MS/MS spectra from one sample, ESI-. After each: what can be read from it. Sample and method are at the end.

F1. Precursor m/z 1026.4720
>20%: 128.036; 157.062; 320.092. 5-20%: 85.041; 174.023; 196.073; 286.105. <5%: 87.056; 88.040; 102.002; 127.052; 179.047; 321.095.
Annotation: Low-mass fragments fit 157.062 C6H9N2O3-, 128.036 C5H6NO3-, 85.041 C3H5N2O-. Energy setting: 27.5.

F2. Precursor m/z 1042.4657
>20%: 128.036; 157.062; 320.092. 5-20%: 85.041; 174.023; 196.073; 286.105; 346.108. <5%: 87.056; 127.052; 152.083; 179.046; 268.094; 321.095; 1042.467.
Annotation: Low-mass fragments fit 157.062 C6H9N2O3-, 128.036 C5H6NO3-, 85.041 C3H5N2O-. Energy setting: 27.5.

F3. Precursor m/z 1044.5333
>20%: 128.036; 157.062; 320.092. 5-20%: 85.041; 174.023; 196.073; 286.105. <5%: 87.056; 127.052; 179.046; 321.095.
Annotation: Low-mass fragments fit 157.062 C6H9N2O3-, 128.036 C5H6NO3-, 85.041 C3H5N2O-. Energy setting: 27.5.

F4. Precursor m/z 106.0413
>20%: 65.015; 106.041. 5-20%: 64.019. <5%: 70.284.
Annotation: Ion C5H4N3-, likely [M-H]- of C5H5N3; structure open. Energy setting: 27.5.
Fragment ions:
106.041 = C5H4N3- (precursor)
65.015 = C3HN2- (C2H3N lost)
64.019 = C4H2N- (CH2N2 lost)
Possible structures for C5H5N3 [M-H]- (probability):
2-(1-aminoethylidene)propanedinitrile, CC(N)=C(C#N)C#N 6%
CC(CC#N)=NC#N (in silico) 5%
other 89%

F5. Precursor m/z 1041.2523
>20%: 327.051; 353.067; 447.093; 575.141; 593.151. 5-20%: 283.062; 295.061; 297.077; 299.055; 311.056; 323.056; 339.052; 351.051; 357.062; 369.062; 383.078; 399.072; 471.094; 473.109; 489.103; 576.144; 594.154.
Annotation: Best ion formula, uncertain: C48H49O26-. Energy setting: 27.5.
Fragment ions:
593.151 = C27H29O15-
575.141 = C27H27O14-
473.109 = C23H21O11-
471.094 = C23H19O11-
447.093 = C21H19O11-
399.072 = C20H15O9-
383.078 = C20H15O8-
369.062 = C19H13O8-
357.062 = C18H13O8-
353.067 = C19H13O7-
351.051 = C19H11O7-
339.052 = C18H11O7-
327.051 = C17H11O7-
323.056 = C18H11O6-
311.056 = C17H11O6-
297.077 = C17H13O5-
295.061 = C17H11O5-
283.062 = C16H11O5-

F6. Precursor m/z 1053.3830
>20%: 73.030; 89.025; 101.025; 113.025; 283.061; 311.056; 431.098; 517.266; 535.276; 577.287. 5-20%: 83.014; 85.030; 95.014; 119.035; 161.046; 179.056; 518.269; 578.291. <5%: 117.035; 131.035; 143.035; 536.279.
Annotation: Low-mass fragments fit 161.046 C6H9O5-, 119.035 C4H7O4-, 113.025 C5H5O3-, 101.025 C4H5O3-, 95.014 C5H3O2-, 89.025 C3H5O3-, 85.030 C4H5O2-, 83.014 C4H3O2-, 73.030 C3H5O2-. Often a marker: 113.025 (hexuronic acid or hexose fragment), 89.025 (lactate); isomers are possible. Energy setting: 27.5.

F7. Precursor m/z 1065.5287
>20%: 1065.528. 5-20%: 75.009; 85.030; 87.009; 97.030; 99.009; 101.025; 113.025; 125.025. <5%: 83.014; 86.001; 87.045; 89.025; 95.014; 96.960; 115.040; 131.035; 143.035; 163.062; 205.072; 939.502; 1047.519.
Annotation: Precursor loses H2O to 1047.519. Low-mass fragments fit 163.062 C6H11O5-, 143.035 C6H7O4-, 131.035 C5H7O4-, 125.025 C6H5O3-, 115.040 C5H7O3-, 113.025 C5H5O3-, 101.025 C4H5O3-, 99.009 C4H3O3-, 97.030 C5H5O2-, 95.014 C5H3O2-, 89.025 C3H5O3-, 87.045 C4H7O2-, 87.009 C3H3O3-, 85.030 C4H5O2-, 83.014 C4H3O2-, 75.009 C2H3O3-. Often a marker: 113.025 (hexuronic acid or hexose fragment), 89.025 (lactate); isomers are possible. Energy setting: 27.5.

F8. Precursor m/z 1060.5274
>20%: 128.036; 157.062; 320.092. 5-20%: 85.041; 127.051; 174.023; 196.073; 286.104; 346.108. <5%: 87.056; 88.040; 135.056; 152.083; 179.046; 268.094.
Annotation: Low-mass fragments fit 157.062 C6H9N2O3-, 128.036 C5H6NO3-, 127.051 C5H7N2O2-, 85.041 C3H5N2O-. Energy setting: 27.5.

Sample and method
Study organism: Rhynchosia volubilis
Acquired on: Q Exactive
Title: Reference metabolome of Rhynchosia volubilis, several tissues, redundant spectra removed
